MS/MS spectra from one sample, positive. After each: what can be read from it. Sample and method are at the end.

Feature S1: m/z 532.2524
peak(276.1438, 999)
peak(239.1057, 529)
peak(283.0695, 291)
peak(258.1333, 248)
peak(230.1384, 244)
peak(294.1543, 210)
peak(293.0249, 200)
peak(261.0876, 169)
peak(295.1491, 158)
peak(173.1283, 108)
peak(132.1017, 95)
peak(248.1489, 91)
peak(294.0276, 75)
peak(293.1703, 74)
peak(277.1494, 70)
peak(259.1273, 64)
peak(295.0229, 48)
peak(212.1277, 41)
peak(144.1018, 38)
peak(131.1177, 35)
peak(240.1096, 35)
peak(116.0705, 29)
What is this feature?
Small ions: 173.1283 C8H17N2O2+, 132.1017 C6H14NO2+. Ranked ion formulas (unconfirmed): C27H35N5NaO5+ (score 0.08, explains 94%). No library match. RT = 40 s

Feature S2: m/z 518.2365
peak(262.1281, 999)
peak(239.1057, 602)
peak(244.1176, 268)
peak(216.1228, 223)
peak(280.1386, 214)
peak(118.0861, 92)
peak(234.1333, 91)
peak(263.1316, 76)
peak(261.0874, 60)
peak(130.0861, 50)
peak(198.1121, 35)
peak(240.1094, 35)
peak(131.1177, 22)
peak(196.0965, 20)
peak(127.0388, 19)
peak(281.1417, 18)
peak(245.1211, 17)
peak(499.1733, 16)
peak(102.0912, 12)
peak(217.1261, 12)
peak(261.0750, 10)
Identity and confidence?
Small ions: 130.0861 C6H12NO2+, 118.0861 C5H12NO2+. No formula scored well. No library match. RT = 40 s

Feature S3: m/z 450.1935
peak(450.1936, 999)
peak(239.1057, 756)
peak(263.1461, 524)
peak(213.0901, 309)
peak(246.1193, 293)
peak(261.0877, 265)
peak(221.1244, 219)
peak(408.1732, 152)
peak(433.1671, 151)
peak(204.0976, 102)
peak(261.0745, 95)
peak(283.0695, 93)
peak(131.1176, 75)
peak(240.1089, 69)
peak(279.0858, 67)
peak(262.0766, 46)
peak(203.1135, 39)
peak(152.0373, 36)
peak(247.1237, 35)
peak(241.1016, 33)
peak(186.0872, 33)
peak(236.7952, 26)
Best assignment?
Losses from the precursor: NH3 to 433.1671. Small ions: 131.1176 C6H15N2O+. No formula scored well. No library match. RT = 45 s

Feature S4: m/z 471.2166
peak(471.2180, 999) C18H35N2O12+ precursor
peak(310.0276, 649)
peak(435.1968, 532) C18H31N2O10+
peak(453.2073, 525) C18H33N2O11+
peak(292.0169, 506)
peak(212.1279, 442) C11H18NO3+
peak(262.0066, 353)
peak(246.1333, 321) C11H20NO5+
peak(164.1069, 296) C10H14NO+
peak(230.1385, 252) C11H20NO4+
peak(417.1867, 210) C18H29N2O9+
peak(225.1233, 198) C11H17N2O3+
peak(194.1173, 149) C11H16NO2+
peak(290.1231, 148) C12H20NO7+
peak(387.1755, 139) C17H27N2O8+
peak(274.1285, 137) C12H20NO6+
peak(228.1229, 132) C11H18NO4+
peak(128.0705, 123) C6H10NO2+
peak(239.1060, 123) C16H15O2+
peak(272.1126, 121)
peak(369.1657, 115) C17H25N2O7+
peak(293.0247, 108)
Annotation?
C18H35N2O12+; most likely C18H34N2O12 as [M+H]+. No structure assigned. A better scan would help confirm this. Estimated probability 0.79. RT = 46 s.
Chance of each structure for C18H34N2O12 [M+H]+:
- O=C(O)C(CCCCNCC(=O)C(O)C(O)C(O)CO)NCC(=O)C(O)C(O)C(O)CO (0.24)
- NC(CCCCNCC(=O)C(O)C(OC1OC(CO)C(O)C(O)C1O)C(O)CO)C(=O)O (0.07)
- none of these (0.69)

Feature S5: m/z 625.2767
peak(582.2722, 999) C21H40N7O12+
peak(239.1056, 853)
peak(263.1458, 446) C8H19N6O4+
peak(625.2775, 377) C22H41N8O13+ precursor
peak(246.1193, 212) C8H16N5O4+
peak(583.2758, 152)
peak(293.0246, 147)
peak(240.1092, 143)
peak(221.1242, 132) C7H17N4O4+
peak(241.1009, 124)
peak(261.0875, 76)
peak(204.0976, 74) C7H14N3O4+
peak(407.1880, 71)
peak(533.1219, 68)
peak(176.0913, 68) C7H14NO4+
peak(186.0870, 60) C7H12N3O3+
peak(531.1214, 59)
peak(540.2504, 54) C20H38N5O12+
peak(295.0228, 46)
peak(532.1245, 44)
peak(565.2458, 39)
peak(390.1610, 39)
What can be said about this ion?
Tentatively Rhodostreptomycin A, CNC1C(OC2C(OC3C(O)C(O)C(NC(=N)N)C(O)C3NC(=N)N)OC(C)C23OC(O)=NC3O)OC(CO)C(O)C1O or a related isomer (C22H40N8O13, [M+H]+). Class: Organooxygen compounds. Estimated probability 0.60. RT = 52 s.
Chance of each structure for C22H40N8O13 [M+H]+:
- Rhodostreptomycin A, CNC1C(OC2C(OC3C(O)C(O)C(NC(=N)N)C(O)C3NC(=N)N)OC(C)C23OC(O)=NC3O)OC(CO)C(O)C1O (0.60)
- none of these (0.40)

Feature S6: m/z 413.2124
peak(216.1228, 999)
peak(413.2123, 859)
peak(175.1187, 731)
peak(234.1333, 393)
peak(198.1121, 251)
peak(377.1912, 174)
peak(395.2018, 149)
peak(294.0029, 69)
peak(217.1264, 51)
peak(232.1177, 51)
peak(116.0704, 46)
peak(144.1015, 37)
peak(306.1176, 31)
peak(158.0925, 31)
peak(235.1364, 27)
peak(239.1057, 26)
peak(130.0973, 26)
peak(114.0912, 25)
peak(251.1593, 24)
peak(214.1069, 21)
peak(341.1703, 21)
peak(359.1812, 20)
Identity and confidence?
Losses from the precursor: H2O to 395.2018, 2 H2O to 377.1912. No formula scored well. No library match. RT = 61 s

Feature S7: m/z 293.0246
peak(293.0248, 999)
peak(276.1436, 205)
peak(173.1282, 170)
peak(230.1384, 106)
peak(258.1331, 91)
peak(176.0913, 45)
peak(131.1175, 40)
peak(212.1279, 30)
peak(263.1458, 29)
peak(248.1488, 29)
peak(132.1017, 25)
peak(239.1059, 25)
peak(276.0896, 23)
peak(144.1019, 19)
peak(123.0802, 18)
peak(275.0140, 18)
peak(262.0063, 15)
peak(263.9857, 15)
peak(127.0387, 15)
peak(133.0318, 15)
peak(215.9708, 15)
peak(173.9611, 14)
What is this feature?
Small ions: 127.0387 C6H7O3+. No formula scored well. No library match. RT = 64 s

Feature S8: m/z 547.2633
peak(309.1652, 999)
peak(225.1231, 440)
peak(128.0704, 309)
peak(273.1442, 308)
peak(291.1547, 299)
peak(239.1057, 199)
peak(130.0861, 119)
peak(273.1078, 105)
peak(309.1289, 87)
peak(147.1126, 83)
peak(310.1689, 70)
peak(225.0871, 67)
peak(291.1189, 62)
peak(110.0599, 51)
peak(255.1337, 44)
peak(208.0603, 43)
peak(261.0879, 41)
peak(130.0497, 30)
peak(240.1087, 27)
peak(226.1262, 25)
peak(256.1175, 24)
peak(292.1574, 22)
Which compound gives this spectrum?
Small ions: 147.1126 C6H15N2O2+, 130.0861 C6H12NO2+, 128.0704 C6H10NO2+, 110.0599 C6H8NO+. Ranked ion formulas (unconfirmed): C28H39N2O9+ (score 0.11, explains 98%). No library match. RT = 65 s

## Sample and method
Sample origin: Mus musculus
Acquired on: Q Exactive
Study design: Primary mouse neuronal cultures were fractionated by C18 reversed-phase chromatography and the collected fractions analysed by untargeted LC-MS/MS.
Sample metadata: method: Q Exactive, C18 reverse phase, ESI positive, data-dependent MS/MS; extract: methanol-water (1:1), C18 fractions; material: primary neuronal culture
Data set: Mice neuronal culture C18-collected fractions
Keywords: Mice neuronal cultures
